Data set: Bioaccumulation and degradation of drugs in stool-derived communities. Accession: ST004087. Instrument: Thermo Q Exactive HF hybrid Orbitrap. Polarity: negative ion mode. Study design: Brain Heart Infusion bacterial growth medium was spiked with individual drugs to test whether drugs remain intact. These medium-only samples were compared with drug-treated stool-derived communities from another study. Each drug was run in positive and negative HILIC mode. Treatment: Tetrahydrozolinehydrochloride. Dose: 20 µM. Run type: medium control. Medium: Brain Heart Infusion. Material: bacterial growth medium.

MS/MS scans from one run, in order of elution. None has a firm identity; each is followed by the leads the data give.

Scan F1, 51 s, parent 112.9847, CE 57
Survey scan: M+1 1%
(68.9948, 100) CF3-; (112.9847, 3) precursor
Assignment: [M-H]- of C2HF3O2; best candidate, uncertain: Trifluoroacetic acid, O=C(O)C(F)(F)F. Estimated probability 0.60.
Chance of each structure for C2HF3O2 [M-H]-: Trifluoroacetic acid, O=C(O)C(F)(F)F (0.60) | something else (0.40)

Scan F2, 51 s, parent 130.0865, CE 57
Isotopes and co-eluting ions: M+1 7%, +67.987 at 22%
(130.0865, 100) precursor; (58.0288, 18) C2H4NO-; (88.0394, 12) C3H6NO2-; (69.0299, 7)
Assignment: C6H12NO2-; most likely C6H13NO2 as [M-H]-. No structure assigned. Estimated probability 0.73.
Chance of each structure for C6H13NO2 [M-H]-: N-(4-hydroxybutyl)acetamide, CC(=O)NCCCCO (0.07) | N-[(2S)-1-hydroxybutan-2-yl]acetamide, CCC(CO)NC(C)=O (0.06) | something else (0.87)

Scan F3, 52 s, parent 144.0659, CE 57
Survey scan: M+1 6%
(144.0659, 100) precursor; (88.0395, 47) C3H6NO2-; (100.0758, 26) C5H10NO-; (100.0397, 14) C4H6NO2-; (102.9681, 11); (72.0446, 11) C3H6NO-; (102.0555, 10) C4H8NO2-; (76.0109, 9)
Assignment: Best ion formula, uncertain: C6H10NO3-. Estimated probability 0.73.

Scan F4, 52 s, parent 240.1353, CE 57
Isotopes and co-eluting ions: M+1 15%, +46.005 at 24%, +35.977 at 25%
(240.1357, 100) precursor; (222.1246, 44) C11H16N3O2-; (160.0397, 39); (169.0982, 37) C8H13N2O2-; (181.0974, 21) C9H13N2O2-; (124.0269, 10); (159.0318, 9); (155.0819, 8) C7H11N2O2-; (78.8729, 7); (197.1279, 6) C10H17N2O2-; (104.1176, 6) C4H14N3-; (219.9295, 5)
Assignment: [M-H]- of C11H19N3O3; a weak lead is CC(C)CC1NC(=O)C(CCC(N)=O)NC1=O or something close to it. Likely class: Carboxylic acids and derivatives. Estimated probability 0.57.
Chance of each structure for C11H19N3O3 [M-H]-: CC(C)CC1NC(=O)C(CCC(N)=O)NC1=O (0.57) | 3-(5-butan-2-yl-3,6-dioxopiperazin-2-yl)propanamide, CCC(C)C1NC(=O)C(CCC(N)=O)NC1=O (in silico) (0.04) | something else (0.39)

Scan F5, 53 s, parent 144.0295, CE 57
(88.0395, 100) C3H6NO2-; (100.0396, 76) C4H6NO2-; (102.0553, 58); (100.0757, 53); (59.9305, 22)
Assignment: Best ion formula, uncertain: C5H6NO4-. Estimated probability 0.52. The spectrum may be mixed.

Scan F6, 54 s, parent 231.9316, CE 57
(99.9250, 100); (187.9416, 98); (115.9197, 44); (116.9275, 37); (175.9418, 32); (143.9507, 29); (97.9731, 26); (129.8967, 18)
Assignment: Likely inorganic or metal-containing ion. Estimated probability 0.80.

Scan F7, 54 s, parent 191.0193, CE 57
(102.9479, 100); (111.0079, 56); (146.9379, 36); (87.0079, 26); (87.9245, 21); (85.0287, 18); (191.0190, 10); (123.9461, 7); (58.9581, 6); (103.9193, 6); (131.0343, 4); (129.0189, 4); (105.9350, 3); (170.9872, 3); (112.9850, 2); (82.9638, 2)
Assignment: Ion formula C6H7O7-; adduct and structure open. Much of the strong signal is not assigned to this ion. The spectrum may be mixed.

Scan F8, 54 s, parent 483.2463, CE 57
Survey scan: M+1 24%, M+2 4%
(241.1182, 100) C11H17N2O4-; (346.0715, 29); (315.8900, 29); (116.9875, 27)
Assignment: Best ion formula, uncertain: C22H35N4O8-. Another ion of the same compound would help confirm this. Estimated probability 0.80.

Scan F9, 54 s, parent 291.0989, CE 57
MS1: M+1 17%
(291.0988, 100) precursor; (247.1086, 52) C13H15N2O3-; (203.1186, 37) C12H15N2O-; (88.0394, 24) C3H6NO2-; (131.0371, 15); (116.0497, 13) C8H6N-; (132.0816, 8) C9H10N-; (185.1078, 8) C12H13N2-; (130.0655, 7) C9H8N-; (132.0450, 6) C8H6NO-; (175.0872, 5) C10H11N2O-; (114.0550, 5) C5H8NO2-; (146.0451, 3) C5H8NO4-; (144.0444, 3) C9H6NO-; (273.0890, 3) C14H13N2O4-; (229.0971, 3) C13H13N2O2-; (247.0794, 3); (102.0550, 3) C4H8NO2-; (207.8540, 2); (201.1032, 2); (79.9565, 2)
Assignment: Best ion formula, uncertain: C14H15N2O5-. Estimated probability 0.56.

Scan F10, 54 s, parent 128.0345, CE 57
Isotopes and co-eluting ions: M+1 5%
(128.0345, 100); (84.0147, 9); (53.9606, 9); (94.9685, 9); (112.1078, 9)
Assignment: Best ion formula, uncertain: C5H6NO3-.

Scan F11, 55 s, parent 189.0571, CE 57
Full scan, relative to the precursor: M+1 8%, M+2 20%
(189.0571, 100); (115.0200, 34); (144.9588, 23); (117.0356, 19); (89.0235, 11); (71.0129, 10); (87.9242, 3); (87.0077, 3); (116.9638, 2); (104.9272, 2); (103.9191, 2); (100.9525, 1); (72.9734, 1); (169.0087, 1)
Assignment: No annotation.

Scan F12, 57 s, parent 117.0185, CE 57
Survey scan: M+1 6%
(73.0286, 100) C3H5O2-; (117.0184, 20) precursor; (99.9249, 18); (99.0080, 10) C4H3O3-
Assignment: Likely Succinic acid, O=C(O)CCC(=O)O (C4H6O4, [M-H]-). Estimated probability 0.75.
Chance of each structure for C4H6O4 [M-H]-: Succinic acid, O=C(O)CCC(=O)O (0.75) | something else (0.25)

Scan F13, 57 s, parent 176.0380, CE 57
(98.0240, 100) C4H4NO2-; (128.0345, 60) C5H6NO3-; (176.0383, 47) precursor; (84.0443, 25) C4H6NO-; (70.0288, 12) C3H4NO-; (153.8649, 7)
Assignment: Likely N-formyl-l-methionine, CSCCC(NC=O)C(=O)O (C6H11NO3S, [M-H]-). Likely class: Carboxylic acids and derivatives. Estimated probability 0.74.
Chance of each structure for C6H11NO3S [M-H]-: N-formyl-l-methionine, CSCCC(NC=O)C(=O)O (0.74) | something else (0.26)

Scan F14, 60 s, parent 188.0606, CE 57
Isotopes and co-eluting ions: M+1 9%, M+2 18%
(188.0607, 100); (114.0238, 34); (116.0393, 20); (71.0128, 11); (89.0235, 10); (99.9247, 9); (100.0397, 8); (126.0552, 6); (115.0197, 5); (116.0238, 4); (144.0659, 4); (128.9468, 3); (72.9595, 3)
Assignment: No confident match or formula.

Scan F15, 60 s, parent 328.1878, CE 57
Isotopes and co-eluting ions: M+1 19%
(328.1881, 100) precursor; (129.1024, 48) C6H13N2O-; (116.0709, 31) C5H10NO2-; (137.1502, 4); (73.8889, 4)
Assignment: Ion formula C15H26N3O5-; adduct and structure open. A better scan would help confirm this. Estimated probability 0.92.

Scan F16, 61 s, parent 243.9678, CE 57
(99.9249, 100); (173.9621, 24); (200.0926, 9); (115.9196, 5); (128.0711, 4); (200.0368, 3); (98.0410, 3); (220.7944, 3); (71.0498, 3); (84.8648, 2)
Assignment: Likely inorganic or metal-containing ion. Estimated probability 0.80.

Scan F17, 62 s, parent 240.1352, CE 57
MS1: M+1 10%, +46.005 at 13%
(240.1352, 100) precursor; (169.0974, 57) C8H13N2O2-; (181.0975, 52) C9H13N2O2-; (124.0274, 27); (155.0820, 25) C7H11N2O2-; (80.9631, 18); (153.1026, 15) C8H13N2O-; (197.1288, 14) C10H17N2O2-; (65.9396, 8); (140.0712, 7) C7H10NO2-; (112.0275, 7)
Assignment: [M-H]- of C11H19N3O3; a weak lead is CC(C)CC1NC(=O)C(CCC(N)=O)NC1=O or something close to it. Likely class: Carboxylic acids and derivatives. Estimated probability 0.53.
Chance of each structure for C11H19N3O3 [M-H]-: CC(C)CC1NC(=O)C(CCC(N)=O)NC1=O (0.53) | 3-(5-butan-2-yl-3,6-dioxopiperazin-2-yl)propanamide, CCC(C)C1NC(=O)C(CCC(N)=O)NC1=O (in silico) (0.03) | something else (0.44)

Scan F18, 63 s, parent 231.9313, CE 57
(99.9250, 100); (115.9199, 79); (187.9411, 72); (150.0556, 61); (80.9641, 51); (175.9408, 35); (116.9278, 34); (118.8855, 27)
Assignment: Likely inorganic or metal-containing ion. Estimated probability 0.80.

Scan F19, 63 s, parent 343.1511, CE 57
(299.1620, 100) C14H23N2O5-; (116.0710, 49) C5H10NO2-; (182.0829, 20); (121.0268, 20) C7H5O2-; (128.9787, 18); (75.9107, 17)
Assignment: Best ion formula, uncertain: C15H23N2O7-. Estimated probability 0.71.
